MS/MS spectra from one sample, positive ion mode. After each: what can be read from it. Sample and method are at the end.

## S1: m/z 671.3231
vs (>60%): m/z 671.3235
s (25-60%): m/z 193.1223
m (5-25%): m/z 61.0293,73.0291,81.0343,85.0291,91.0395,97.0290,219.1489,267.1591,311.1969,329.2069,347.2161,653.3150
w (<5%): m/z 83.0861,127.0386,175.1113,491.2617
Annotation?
Losses from the precursor: H2O to 653.3150, C6H12O6 to 491.2617, C12H20O10 to 347.2161. By mass alone: 97.0290 C5H5O2+, 91.0395 C3H7O3+, 85.0291 C4H5O2+, 83.0861 C6H11+, 73.0291 C3H5O2+. Energy setting: 27.5.

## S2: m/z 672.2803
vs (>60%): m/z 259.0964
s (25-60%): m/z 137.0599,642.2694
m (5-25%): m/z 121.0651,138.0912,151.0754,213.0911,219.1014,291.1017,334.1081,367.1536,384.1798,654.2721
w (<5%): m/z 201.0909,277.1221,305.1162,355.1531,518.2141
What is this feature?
Ranked ion formulas (unconfirmed): C38H42NO10+ (100% of fragment height). If right, neutral C38H41NO10, [M+H]+. Under C38H42NO10+: fragment formulas: 654.2721 C38H40NO9+, 642.2694 C37H40NO9+, 384.1798 C22H26NO5+, 367.1536 C22H23O5+, 355.1531 C21H23O5+, 334.1081 C20H16NO4+, 305.1162 C20H17O3+, 291.1017 C19H15O3+, 277.1221 C19H17O2+, 259.0964 C15H15O4+, 219.1014 C13H15O3+, 213.0911 C14H13O2+, 201.0909 C13H13O2+, 151.0754 C9H11O2+, 138.0912 C8H12NO+, 137.0599 C8H9O2+, 121.0651 C8H9O+. Losses from the precursor: CH2O to 642.2694. Energy setting: 27.5.

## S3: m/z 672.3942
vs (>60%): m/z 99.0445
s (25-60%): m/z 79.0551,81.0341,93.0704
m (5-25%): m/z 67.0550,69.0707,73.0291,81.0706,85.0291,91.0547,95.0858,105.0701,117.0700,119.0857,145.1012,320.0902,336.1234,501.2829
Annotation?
Ion C34H58NO12+, likely [M+NH4]+ of C34H54O12; structure open. Energy setting: 27.5.
Assigned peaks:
- 336.1234 C20H18NO4+
- 320.0902 C16H16O7+•
- 145.1012 C11H13+
- 119.0857 C9H11+
- 117.0700 C9H9+
- 105.0701 C8H9+
- 99.0445 C5H7O2+
- 95.0858 C7H11+
- 93.0704 C7H9+
- 91.0547 C7H7+
- 85.0291 C4H5O2+
- 81.0706 C6H9+
- 81.0341 C5H5O+
- 79.0551 C6H7+
- 73.0291 C3H5O2+
- 69.0707 C5H9+
- 67.0550 C5H7+

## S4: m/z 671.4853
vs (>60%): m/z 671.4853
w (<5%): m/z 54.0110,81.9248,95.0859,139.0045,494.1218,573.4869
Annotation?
Tentative composition C39H68NaO7+. Energy setting: 27.5.
Assigned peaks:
- 671.4853 precursor
- 95.0859 C7H11+
Ranked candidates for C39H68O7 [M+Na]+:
- Uvaricin, CCCCCCCCCCC(OC(C)=O)C1CCC(C2CCC(C(O)CCCCCCCCCCCCC3=CC(C)OC3=O)O2)O1 0.49
- other 0.51

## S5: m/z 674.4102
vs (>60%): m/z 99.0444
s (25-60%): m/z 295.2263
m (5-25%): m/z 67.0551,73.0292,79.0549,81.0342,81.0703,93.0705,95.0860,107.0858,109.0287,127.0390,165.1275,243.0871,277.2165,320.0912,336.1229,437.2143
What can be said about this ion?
Ion C34H60NO12+, likely [M+NH4]+ of C34H56O12; structure open. Energy setting: 27.5.
Assigned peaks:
- 336.1229 C20H18NO4+
- 320.0912 C19H14NO4+
- 295.2263 C18H31O3+
- 277.2165 C18H29O2+
- 243.0871 C11H15O6+
- 165.1275 C11H17O+
- 127.0390 C6H7O3+
- 109.0287 C6H5O2+
- 107.0858 C8H11+
- 99.0444 C5H7O2+
- 95.0860 C7H11+
- 93.0705 C7H9+
- 81.0703 C6H9+
- 81.0342 C5H5O+
- 79.0549 C6H7+
- 73.0292 C3H5O2+
- 67.0551 C5H7+

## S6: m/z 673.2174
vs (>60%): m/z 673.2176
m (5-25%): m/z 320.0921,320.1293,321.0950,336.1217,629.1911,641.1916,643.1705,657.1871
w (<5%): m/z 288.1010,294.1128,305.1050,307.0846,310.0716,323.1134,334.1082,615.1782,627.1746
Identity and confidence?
Losses from the precursor: CH4O to 641.1916, C2H6O to 627.1746. Energy setting: 27.5.

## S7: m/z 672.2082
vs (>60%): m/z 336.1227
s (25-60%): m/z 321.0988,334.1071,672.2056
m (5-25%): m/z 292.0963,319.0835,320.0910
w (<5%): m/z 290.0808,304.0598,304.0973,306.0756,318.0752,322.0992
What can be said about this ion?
Ranked ion formulas (unconfirmed): C36H34NO12+ (100% of fragment height). Energy setting: 27.5.

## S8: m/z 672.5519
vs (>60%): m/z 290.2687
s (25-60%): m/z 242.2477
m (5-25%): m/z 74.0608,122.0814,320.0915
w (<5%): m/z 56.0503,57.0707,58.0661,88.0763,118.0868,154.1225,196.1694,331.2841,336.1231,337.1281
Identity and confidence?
Ranked ion formulas (unconfirmed): C37H74N3O7+ (85% of fragment height). By mass alone: 122.0814 C4H12NO3+. Energy setting: 27.5.

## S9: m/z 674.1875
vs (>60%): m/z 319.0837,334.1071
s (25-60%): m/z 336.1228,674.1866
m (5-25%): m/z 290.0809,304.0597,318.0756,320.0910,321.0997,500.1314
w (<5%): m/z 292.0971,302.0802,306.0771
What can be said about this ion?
Ranked ion formulas (unconfirmed): C35H32NO13+ (98% of fragment height). Energy setting: 27.5.

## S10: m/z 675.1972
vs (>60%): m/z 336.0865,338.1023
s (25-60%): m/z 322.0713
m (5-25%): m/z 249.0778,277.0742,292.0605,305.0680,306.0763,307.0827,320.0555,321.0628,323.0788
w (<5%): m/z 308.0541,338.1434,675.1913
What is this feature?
Possibly a dimer of the ion at 338.1023. Ranked ion formulas (unconfirmed): C38H31N2O10+ (96% of fragment height). Energy setting: 27.5.

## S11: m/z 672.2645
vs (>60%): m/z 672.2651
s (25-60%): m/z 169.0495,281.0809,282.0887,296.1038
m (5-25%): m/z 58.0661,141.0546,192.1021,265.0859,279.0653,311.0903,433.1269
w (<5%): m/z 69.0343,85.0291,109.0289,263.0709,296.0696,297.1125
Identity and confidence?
Ranked ion formulas (unconfirmed): C34H42NO13+ (83% of fragment height). By mass alone: 141.0546 C7H9O3+, 109.0289 C6H5O2+, 85.0291 C4H5O2+. Energy setting: 27.5.

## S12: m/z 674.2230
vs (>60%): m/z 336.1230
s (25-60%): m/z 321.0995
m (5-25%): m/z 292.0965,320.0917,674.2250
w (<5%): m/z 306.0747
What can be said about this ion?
Ranked ion formulas (unconfirmed): C36H36NO12+ (100% of fragment height). Under C36H36NO12+: main product ions: 336.1230 C20H18NO4+, 320.0917 C19H14NO4+, 292.0965 C18H14NO3+. Energy setting: 27.5.

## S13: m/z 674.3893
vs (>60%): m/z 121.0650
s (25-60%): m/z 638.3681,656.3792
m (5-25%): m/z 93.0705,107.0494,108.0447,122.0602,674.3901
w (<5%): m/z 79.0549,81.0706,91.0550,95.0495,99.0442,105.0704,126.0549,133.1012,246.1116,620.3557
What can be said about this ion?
Tentative composition C37H56NO10+. Energy setting: 27.5.
Assigned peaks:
- 674.3901 precursor
- 656.3792 C37H54NO9+ (H2O lost)
- 638.3681 C37H52NO8+ (2 H2O lost)
- 246.1116 C14H16NO3+
- 122.0602 C7H8NO+
- 121.0650 C8H9O+
- 108.0447 C6H6NO+
- 107.0494 C7H7O+
- 93.0705 C7H9+
- 91.0550 C7H7+

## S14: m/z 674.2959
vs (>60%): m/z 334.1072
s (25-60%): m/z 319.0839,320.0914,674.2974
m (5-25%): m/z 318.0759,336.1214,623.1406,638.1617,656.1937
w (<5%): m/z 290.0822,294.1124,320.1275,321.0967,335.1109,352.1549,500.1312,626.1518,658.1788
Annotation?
Ranked ion formulas (unconfirmed): C31H49NO13P+ (75% of fragment height). Energy setting: 27.5.

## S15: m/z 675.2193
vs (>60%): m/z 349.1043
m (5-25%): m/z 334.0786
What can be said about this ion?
Tentative composition C38H36NaO10+. Energy setting: 27.5.
Assigned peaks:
- 349.1043 C19H18NaO5+

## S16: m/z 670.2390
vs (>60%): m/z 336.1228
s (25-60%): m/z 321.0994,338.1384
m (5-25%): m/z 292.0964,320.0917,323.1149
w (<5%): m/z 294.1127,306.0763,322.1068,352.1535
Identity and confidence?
Tentative composition C34H38F2N3O7S+. Energy setting: 27.5.
Ranked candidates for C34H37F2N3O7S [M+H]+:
- CC(C)n1c(CCC(O)CC(O)CC(=O)O)c(-c2ccc(F)cc2)c(-c2ccc(F)cc2)c1C(=O)NCc1ccc(S(N)(=O)=O)cc1 0.08
- CC(C)n1c(CCC(O)CC(O)CC(=O)O)c(-c2ccc(F)cc2)c(-c2ccc(F)cc2)c1C(=O)NCc1ccc(SOON)cc1 0.03
- other 0.89

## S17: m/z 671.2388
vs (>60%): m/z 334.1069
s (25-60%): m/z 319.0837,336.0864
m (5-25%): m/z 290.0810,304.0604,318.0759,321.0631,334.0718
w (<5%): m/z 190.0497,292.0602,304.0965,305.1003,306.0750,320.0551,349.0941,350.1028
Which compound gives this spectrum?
Ranked ion formulas (unconfirmed): C40H35N2O8+ (94% of fragment height). Energy setting: 27.5.

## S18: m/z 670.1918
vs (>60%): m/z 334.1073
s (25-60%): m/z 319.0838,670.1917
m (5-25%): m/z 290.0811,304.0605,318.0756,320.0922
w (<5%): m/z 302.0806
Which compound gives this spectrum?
Ranked ion formulas (unconfirmed): C36H32NO12+ (100% of fragment height). Under C36H32NO12+: assigned ions: 334.1073 C20H16NO4+, 320.0922 C19H14NO4+, 318.0756 C19H12NO4+, 304.0605 C18H10NO4+, 290.0811 C18H12NO3+. Energy setting: 27.5.

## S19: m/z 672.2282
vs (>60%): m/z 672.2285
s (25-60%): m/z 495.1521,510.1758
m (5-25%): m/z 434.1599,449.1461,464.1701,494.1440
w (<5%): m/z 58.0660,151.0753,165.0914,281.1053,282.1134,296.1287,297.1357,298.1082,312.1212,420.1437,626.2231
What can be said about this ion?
Ranked ion formulas (unconfirmed): C33H38NO14+ (95% of fragment height). Under C33H38NO14+: fragments: 626.2231 C32H36NO12+, 510.1758 C27H28NO9+, 494.1440 C26H24NO9+, 464.1701 C26H26NO7+, 449.1461 C22H25O10+, 434.1599 C25H24NO6+, 298.1082 C17H16NO4+, 296.1287 C18H18NO3+, 282.1134 C17H16NO3+, 165.0914 C10H13O2+, 151.0753 C9H11O2+. Losses from the precursor: C6H10O5 to 510.1758. Energy setting: 27.5.

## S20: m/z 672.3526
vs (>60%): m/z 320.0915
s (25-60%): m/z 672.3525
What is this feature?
Ranked ion formulas (unconfirmed): C40H50NO8+ (76% of fragment height). Energy setting: 27.5.

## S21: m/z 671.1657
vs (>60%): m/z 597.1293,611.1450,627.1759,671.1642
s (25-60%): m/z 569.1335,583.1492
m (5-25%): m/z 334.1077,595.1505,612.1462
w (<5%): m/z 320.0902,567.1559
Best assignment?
Losses from the precursor: CO2 to 627.1759, C2H4O2 to 611.1450. Energy setting: 27.5.

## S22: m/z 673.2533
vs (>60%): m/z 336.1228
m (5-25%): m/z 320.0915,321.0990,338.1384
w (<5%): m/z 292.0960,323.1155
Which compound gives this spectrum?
Ranked ion formulas (unconfirmed): C40H37N2O8+ (100% of fragment height). Energy setting: 27.5.

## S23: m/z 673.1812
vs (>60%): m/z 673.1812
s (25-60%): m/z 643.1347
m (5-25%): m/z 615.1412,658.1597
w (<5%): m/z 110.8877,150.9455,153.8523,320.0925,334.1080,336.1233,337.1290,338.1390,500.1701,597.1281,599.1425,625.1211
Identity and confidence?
Ranked ion formulas (unconfirmed): C38H29N2O10+ (70% of fragment height). Energy setting: 27.5.

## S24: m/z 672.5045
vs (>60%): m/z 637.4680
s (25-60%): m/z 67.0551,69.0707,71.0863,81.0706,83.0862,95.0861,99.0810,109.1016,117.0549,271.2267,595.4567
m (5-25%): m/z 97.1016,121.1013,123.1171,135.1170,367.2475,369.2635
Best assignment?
Ion C37H70NO9+, likely [M+NH4]+ of C37H66O9; structure open. Energy setting: 27.5.
Assigned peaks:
- 637.4680 C37H65O8+ (H2O + NH3 lost)
- 595.4567 C35H63O7+ (C2H7NO2 lost)
- 369.2635 C21H37O5+
- 367.2475 C21H35O5+
- 271.2267 C16H31O3+
- 135.1170 C10H15+
- 123.1171 C9H15+
- 121.1013 C9H13+
- 117.0549 C5H9O3+
- 109.1016 C8H13+
- 99.0810 C6H11O+
- 97.1016 C7H13+
- 95.0861 C7H11+
- 83.0862 C6H11+
- 81.0706 C6H9+
- 71.0863 C5H11+
- 69.0707 C5H9+
- 67.0551 C5H7+

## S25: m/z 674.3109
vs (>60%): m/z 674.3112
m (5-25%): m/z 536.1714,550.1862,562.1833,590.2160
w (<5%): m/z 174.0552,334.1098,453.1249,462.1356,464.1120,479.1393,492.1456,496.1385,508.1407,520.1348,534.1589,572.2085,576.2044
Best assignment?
Not annotated. Energy setting: 27.5.

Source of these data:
Organism listed for the study: Coptis chinensis
MS platform: Q Exactive
Study: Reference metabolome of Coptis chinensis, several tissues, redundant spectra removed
